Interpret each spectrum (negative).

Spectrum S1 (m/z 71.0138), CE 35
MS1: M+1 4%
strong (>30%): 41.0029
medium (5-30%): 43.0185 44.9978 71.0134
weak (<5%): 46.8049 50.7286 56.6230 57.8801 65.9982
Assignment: [M-H]- of C3H4O2; best candidate, uncertain: Acrylic acid, C=CC(=O)O. Estimated probability 0.59. Elutes at 7.4 min.
Possible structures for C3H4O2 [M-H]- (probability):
- 0.59 Acrylic acid, C=CC(=O)O
- 0.41 not listed
Peak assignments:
- 41.0029 C2HO- (CH2O lost)
- 43.0185 C2H3O- (CO lost)
- 44.9978 CHO2- (C2H2 lost)
- 71.0134 C3H3O2- (precursor)

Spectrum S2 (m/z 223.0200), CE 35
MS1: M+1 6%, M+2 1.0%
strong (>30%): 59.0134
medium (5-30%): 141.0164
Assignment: Reads as salt cluster ion (C6H9O6Na2-). Estimated probability 0.97. Elutes at 7.4 min.

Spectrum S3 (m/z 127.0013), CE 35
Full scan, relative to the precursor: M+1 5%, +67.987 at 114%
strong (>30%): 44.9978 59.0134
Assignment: Reads as salt cluster ion (C3H4O4Na-). Estimated probability 0.97. Elutes at 7.5 min.

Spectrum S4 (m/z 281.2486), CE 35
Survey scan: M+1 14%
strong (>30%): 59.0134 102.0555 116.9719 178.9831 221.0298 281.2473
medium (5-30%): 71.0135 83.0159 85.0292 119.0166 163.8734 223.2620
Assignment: A weak lead: FA 18:1, C18H34O2, [M-H]-. Some main peaks are unassigned, so the spectrum may be mixed. Elutes at 7.6 min.

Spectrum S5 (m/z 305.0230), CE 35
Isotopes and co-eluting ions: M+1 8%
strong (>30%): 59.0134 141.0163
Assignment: Reads as salt cluster ion (C8H12O8Na3-). Estimated probability 0.97. Elutes at 7.6 min.

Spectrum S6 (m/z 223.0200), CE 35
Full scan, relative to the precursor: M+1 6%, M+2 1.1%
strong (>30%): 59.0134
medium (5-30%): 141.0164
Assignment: Reads as salt cluster ion (C6H9O6Na2-). Estimated probability 0.97. Elutes at 7.6 min.

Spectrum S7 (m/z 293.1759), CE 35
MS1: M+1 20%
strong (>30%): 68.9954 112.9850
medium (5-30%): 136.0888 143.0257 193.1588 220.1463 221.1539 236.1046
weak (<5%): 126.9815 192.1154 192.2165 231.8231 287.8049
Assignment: Best ion formula, uncertain: C17H25O4-. The call may need more than this one scan. Some main peaks are unassigned, so the spectrum may be mixed. Elutes at 7.6 min.

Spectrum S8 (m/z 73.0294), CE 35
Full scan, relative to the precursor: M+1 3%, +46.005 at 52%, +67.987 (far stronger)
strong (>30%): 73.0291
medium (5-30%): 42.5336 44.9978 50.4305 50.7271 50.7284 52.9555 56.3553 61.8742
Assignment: The ion is C3H5O2-. A better scan would help confirm this. Elutes at 7.6 min.

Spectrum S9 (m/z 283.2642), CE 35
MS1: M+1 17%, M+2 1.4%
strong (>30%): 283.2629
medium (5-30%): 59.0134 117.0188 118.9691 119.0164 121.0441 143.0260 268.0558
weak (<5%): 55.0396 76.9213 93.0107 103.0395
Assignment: Ion C18H35O2-, likely [M-H]- of C18H36O2; structure open. Elutes at 7.6 min.

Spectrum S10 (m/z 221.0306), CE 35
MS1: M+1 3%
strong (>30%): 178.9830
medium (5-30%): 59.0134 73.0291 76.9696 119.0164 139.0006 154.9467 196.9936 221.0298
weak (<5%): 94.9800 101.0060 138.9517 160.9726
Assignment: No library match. Ranked ion formulas (unconfirmed): C8H13O3S2- (77% of fragment height). Losses from the precursor: C3H6 to 178.9830. Low-mass fragments fit 73.0291 C3H5O2-, 59.0134 C2H3O2-. Elutes at 7.6 min.

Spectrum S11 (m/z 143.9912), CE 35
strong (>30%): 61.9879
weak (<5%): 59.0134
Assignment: Reads as salt cluster ion (C2H3NO5Na-). Estimated probability 0.97. Elutes at 7.7 min.

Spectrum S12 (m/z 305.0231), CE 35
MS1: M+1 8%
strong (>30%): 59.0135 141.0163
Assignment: Reads as salt cluster ion (C8H12O8Na3-). Estimated probability 0.97. Elutes at 7.7 min.

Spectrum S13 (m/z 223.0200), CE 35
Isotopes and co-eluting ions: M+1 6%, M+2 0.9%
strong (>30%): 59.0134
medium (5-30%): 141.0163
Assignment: Reads as salt cluster ion (C6H9O6Na2-). Estimated probability 0.97. Elutes at 7.7 min.

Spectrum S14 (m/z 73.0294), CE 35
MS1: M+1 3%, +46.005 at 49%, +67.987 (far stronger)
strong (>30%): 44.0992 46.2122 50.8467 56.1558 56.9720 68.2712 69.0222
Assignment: The ion is C3H5O2-. A better scan would help confirm this. Some main peaks are unassigned, so the spectrum may be mixed. Elutes at 7.7 min.

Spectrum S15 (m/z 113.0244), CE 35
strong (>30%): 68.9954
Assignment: Ion C5H5O3-, likely [M-H]- of C5H6O3; structure open. Some main peaks are unassigned, so the spectrum may be mixed. The spectrum may be mixed. Elutes at 7.7 min.

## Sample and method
Source: Homo sapiens
MS platform: Thermo Orbitrap Fusion Lumos Tribrid
Material: bone marrow serum
Time: day 28 after CAR T infusion
Clinical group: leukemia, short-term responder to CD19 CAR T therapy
Method: HILIC negative
Treatment: CD19 CAR T cell therapy
Run details: sample source: Bone marrow serum
Data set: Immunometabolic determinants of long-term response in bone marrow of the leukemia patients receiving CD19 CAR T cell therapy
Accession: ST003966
